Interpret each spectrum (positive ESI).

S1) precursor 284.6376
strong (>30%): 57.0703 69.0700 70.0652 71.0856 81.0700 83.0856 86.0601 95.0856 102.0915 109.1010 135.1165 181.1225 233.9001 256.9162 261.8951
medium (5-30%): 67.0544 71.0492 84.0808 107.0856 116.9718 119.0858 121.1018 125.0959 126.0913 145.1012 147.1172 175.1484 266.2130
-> Low-mass fragments fit 84.0808 C5H10N+, 83.0856 C6H11+, 81.0700 C6H9+, 71.0856 C5H11+, 71.0492 C4H7O+, 70.0652 C4H8N+, 69.0700 C5H9+, 67.0544 C5H7+, 57.0703 C4H9+. Possible markers: 84.0808 (lysine or pipecolate immonium), 70.0652 (proline immonium). Eluted at 9.2 min.

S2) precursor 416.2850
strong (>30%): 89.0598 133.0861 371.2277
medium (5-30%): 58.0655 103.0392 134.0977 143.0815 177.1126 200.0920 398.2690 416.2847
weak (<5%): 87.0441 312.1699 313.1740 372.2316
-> C18H42NO9+; most likely C18H38O9 as [M+NH4]+. No structure assigned. Class: Organooxygen compounds. Eluted at 2.7 min.
Fragment ions: 87.0441 C4H7O2+; 89.0598 C4H9O2+; 103.0392 C4H7O3+; 133.0861 C6H13O3+; 177.1126 C8H17O4+; 200.0920 C9H14NO4+; 371.2277 C16H35O9+ loss of C2H7N; 416.2847 C18H42NO9+ (precursor)
Ranked candidates for C18H38O9 [M+NH4]+: 0.41 3,6,9,12,15,18,21,24-octaoxahexacosan-1-ol, CCOCCOCCOCCOCCOCCOCCOCCOCCO; 0.59 none of these

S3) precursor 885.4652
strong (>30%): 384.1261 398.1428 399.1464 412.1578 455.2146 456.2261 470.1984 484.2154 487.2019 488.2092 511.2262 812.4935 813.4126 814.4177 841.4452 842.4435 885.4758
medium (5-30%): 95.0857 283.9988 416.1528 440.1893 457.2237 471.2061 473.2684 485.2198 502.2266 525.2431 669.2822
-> Low-mass fragments fit 95.0857 C7H11+. Eluted at 9.5 min.

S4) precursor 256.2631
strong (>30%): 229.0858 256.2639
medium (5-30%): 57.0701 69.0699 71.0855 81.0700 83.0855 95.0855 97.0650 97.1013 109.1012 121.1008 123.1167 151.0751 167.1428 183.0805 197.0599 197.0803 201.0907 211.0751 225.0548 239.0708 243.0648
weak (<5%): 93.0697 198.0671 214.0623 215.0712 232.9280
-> C16H34NO+; most likely C16H33NO as [M+H]+. No structure assigned. Eluted at 3.7 min.

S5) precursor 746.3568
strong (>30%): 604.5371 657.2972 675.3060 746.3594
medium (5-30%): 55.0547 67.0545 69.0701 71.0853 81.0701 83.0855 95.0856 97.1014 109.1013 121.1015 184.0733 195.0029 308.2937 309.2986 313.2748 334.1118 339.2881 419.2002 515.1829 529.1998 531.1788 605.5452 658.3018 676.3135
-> Low-mass fragments fit 121.1015 C9H13+, 109.1013 C8H13+, 97.1014 C7H13+, 95.0856 C7H11+, 83.0855 C6H11+, 81.0701 C6H9+, 71.0853 C5H11+, 69.0701 C5H9+, 67.0545 C5H7+, 55.0547 C4H7+. Eluted at 8.8 min.

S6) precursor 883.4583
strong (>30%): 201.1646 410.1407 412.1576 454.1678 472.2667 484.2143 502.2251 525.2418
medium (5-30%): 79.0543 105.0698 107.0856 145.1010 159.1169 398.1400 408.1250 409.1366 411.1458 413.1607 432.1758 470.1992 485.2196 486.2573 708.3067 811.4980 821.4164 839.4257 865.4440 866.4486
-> Low-mass fragments fit 159.1169 C12H15+, 145.1010 C11H13+, 107.0856 C8H11+, 105.0698 C8H9+, 79.0543 C6H7+. Eluted at 7.3 min.

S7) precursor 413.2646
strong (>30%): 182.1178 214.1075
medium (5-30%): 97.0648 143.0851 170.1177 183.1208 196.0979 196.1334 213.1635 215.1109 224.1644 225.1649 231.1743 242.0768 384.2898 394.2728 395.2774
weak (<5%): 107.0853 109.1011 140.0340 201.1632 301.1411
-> Low-mass fragments fit 170.1177 C9H16NO2+, 143.0851 C11H11+, 97.0648 C6H9O+. Tentative formulas, best first: C21H37N2O6+, score 0.30. Eluted at 4.1 min.

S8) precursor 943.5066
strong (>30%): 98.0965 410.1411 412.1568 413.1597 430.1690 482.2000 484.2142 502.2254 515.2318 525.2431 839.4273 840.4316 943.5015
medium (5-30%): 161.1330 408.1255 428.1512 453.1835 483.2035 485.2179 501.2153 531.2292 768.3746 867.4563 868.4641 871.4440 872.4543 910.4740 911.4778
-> Low-mass fragments fit 161.1330 C12H17+, 98.0965 C6H12N+. Eluted at 10.4 min.

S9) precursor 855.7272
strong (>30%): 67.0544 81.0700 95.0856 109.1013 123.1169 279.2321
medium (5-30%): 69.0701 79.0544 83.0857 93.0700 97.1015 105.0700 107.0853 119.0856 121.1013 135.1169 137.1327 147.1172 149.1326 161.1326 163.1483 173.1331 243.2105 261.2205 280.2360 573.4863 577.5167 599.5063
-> Low-mass fragments fit 173.1331 C13H17+, 163.1483 C12H19+, 161.1326 C12H17+, 149.1326 C11H17+, 147.1172 C11H15+, 137.1327 C10H17+, 135.1169 C10H15+, 123.1169 C9H15+, 121.1013 C9H13+, 119.0856 C9H11+, 109.1013 C8H13+, 107.0853 C8H11+, 105.0700 C8H9+, 97.1015 C7H13+, 95.0856 C7H11+, 93.0700 C7H9+, 83.0857 C6H11+, 81.0700 C6H9+, 79.0544 C6H7+, 69.0701 C5H9+, 67.0544 C5H7+. Eluted at 10.0 min.

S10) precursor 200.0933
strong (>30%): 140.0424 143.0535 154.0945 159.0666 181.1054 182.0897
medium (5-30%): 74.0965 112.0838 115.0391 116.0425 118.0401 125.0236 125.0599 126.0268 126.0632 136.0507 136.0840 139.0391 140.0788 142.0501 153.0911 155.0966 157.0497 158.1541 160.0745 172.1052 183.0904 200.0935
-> Best ion formula, uncertain: C10H10N5+. Another ion of the same compound would help confirm this. Eluted at 10.2 min.

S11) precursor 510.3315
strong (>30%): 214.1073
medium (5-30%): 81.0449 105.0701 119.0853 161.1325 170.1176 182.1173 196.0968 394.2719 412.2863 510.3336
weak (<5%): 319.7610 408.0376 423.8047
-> Low-mass fragments fit 170.1176 C9H16NO2+, 161.1325 C12H17+, 119.0853 C9H11+, 105.0701 C8H9+, 81.0449 C4H5N2+. Eluted at 11.7 min.

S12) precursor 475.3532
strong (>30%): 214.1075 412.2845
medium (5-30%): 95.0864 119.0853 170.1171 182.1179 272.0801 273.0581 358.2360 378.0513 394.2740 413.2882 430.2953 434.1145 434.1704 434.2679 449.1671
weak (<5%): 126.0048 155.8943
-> Precursor loses C2H7N to 430.2953. Low-mass fragments fit 119.0853 C9H11+. Tentative formulas, best first: C28H47N2O4+, score 0.47. Eluted at 5.1 min.

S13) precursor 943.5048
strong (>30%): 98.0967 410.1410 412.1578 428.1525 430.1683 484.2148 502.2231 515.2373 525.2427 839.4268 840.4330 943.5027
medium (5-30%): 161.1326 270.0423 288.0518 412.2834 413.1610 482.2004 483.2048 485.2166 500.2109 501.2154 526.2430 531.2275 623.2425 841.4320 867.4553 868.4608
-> Low-mass fragments fit 161.1326 C12H17+, 98.0967 C6H12N+. Eluted at 10.8 min.

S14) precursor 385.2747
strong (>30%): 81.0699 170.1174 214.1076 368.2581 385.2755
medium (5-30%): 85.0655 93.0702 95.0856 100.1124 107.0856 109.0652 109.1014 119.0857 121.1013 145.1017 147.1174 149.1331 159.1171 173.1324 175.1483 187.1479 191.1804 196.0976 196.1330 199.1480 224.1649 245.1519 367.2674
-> Ion formula C25H37O3+; adduct and structure open. Eluted at 4.3 min.

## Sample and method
MS platform: Q Exactive
Study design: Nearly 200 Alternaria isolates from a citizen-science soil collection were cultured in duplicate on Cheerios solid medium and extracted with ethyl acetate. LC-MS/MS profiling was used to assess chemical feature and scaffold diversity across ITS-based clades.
Run type: blank
Method: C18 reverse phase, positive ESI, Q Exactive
Study: Chemical and Genetic Fungal Diversity
